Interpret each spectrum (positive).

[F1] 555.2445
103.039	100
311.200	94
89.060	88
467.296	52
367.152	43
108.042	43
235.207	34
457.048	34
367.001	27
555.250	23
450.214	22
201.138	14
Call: Small ions: 103.039 C4H7O3+, 89.060 C4H9O2+.

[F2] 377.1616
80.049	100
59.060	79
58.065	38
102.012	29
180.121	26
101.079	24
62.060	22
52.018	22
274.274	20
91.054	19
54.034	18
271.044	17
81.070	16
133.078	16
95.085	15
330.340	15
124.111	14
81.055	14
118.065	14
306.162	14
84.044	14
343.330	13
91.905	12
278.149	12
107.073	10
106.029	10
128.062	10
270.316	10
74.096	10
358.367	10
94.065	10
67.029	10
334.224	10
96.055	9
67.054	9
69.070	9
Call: Small ions: 80.049 C5H6N+, 59.060 C2H7N2+, 58.065 C3H8N+.

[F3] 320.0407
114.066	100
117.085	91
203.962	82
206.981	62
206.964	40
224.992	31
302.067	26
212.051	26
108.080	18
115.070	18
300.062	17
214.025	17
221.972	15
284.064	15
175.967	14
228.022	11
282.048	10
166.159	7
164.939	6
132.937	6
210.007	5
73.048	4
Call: Precursor loses HCl to 284.064. Small ions: 114.066 C4H8N3O+, 108.080 C7H10N+.

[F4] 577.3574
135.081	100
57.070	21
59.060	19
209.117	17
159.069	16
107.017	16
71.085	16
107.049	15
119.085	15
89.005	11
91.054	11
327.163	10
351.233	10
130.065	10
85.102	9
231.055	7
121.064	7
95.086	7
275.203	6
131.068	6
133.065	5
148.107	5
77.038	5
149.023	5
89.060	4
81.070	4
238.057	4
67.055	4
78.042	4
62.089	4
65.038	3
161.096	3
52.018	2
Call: Small ions: 135.081 C9H11O+, 59.060 C2H7N2+, 57.070 C4H9+.

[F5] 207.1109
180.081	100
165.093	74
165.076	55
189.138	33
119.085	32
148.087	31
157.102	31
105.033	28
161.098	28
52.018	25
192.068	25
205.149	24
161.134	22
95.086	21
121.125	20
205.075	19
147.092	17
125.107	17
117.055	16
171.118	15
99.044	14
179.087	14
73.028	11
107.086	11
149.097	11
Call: Small ions: 148.087 C8H10N3+, 119.085 C9H11+, 52.018 C3H2N+.

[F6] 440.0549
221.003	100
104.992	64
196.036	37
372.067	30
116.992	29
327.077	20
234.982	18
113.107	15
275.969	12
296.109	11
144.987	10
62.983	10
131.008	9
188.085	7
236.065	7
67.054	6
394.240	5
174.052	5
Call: Small ions: 113.107 C6H13N2+, 67.054 C5H7+.

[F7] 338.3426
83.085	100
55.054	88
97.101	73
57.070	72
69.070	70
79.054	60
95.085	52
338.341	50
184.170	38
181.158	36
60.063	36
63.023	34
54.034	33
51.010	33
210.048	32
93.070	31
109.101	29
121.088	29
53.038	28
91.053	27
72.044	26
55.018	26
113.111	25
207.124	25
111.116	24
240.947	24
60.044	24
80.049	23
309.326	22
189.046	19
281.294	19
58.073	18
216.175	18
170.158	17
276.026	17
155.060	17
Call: Best ion formula, uncertain: C22H44NO+.

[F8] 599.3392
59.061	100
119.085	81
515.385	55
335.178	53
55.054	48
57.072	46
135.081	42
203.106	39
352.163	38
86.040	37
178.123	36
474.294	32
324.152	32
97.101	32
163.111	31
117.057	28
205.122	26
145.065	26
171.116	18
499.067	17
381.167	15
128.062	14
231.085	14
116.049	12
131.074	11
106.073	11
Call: Small ions: 119.085 C9H11+, 59.061 C2H7N2+, 55.054 C4H7+.

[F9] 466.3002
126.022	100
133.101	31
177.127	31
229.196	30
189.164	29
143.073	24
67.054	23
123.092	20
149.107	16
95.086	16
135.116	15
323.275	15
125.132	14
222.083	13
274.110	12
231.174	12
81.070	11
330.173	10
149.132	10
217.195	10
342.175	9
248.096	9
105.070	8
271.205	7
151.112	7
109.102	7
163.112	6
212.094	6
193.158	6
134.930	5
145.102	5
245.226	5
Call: [M+H-H2O]+ of C26H45NO5S; probably Taurolithocholic acid, CC(CCC(=O)NCCS(=O)(=O)O)C1CCC2C3CCC4CC(O)CCC4(C)C3CCC12C or a near isomer. Likely class: Steroids and steroid derivatives.

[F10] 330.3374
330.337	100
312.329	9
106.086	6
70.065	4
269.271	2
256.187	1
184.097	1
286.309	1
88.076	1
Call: Main product ions: 286.309 C18H40NO+, 106.086 C4H12NO2+, 88.076 C4H10NO+, 70.065 C4H8N+. Best ion formula, uncertain: C20H44NO2+.

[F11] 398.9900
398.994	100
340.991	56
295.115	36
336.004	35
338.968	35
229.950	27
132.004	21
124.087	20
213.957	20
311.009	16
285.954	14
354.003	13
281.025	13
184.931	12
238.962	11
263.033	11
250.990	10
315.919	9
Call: Precursor loses C2H4O2 to 338.968. Small ions: 124.087 C6H10N3+.

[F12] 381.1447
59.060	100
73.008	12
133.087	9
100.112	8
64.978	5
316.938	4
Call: Best ion formula, uncertain: C21H21N2O5+.
Structure candidates for C21H20N2O5 [M+H]+, most likely first: Varespladib, CCc1c(C(=O)C(N)=O)c2c(OCC(=O)O)cccc2n1Cc1ccccc1 (18%) | other (82%)

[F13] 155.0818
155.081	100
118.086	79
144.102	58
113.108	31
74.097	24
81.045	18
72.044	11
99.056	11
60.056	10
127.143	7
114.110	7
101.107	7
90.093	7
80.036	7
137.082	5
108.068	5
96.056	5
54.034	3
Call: Small ions: 99.056 C4H7N2O+, 81.045 C4H5N2+, 72.044 C3H6NO+.

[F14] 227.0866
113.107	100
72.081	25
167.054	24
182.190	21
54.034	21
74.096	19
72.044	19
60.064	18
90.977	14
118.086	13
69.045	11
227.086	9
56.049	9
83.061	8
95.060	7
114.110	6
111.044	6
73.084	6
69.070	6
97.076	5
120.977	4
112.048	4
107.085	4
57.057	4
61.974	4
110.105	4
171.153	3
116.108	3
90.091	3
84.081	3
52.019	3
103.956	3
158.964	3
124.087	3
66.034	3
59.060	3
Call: Small ions: 113.107 C6H13N2+, 72.081 C4H10N+, 54.034 C3H4N+.

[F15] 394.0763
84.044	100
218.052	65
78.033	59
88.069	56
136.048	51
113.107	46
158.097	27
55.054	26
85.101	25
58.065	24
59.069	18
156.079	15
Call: Ranked ion formulas (unconfirmed): C11H17N5O9P+, score 0.69. Top candidate: [M+H]+ of C11H16N5O9P. If C11H17N5O9P+: peaks explained: 113.107 C6H13N2+, 85.101 C6H13+, 84.044 C4H6NO+, 78.033 C5H4N+, 58.065 C3H8N+, 55.054 C4H7+.

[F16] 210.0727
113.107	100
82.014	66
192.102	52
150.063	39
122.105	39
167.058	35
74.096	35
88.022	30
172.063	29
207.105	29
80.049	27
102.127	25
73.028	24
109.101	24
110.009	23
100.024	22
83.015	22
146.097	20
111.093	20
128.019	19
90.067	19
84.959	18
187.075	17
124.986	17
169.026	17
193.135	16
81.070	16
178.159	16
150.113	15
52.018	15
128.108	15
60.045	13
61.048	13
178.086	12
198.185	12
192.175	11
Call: Small ions: 80.049 C5H6N+, 74.096 C4H12N+, 73.028 C3H5O2+.
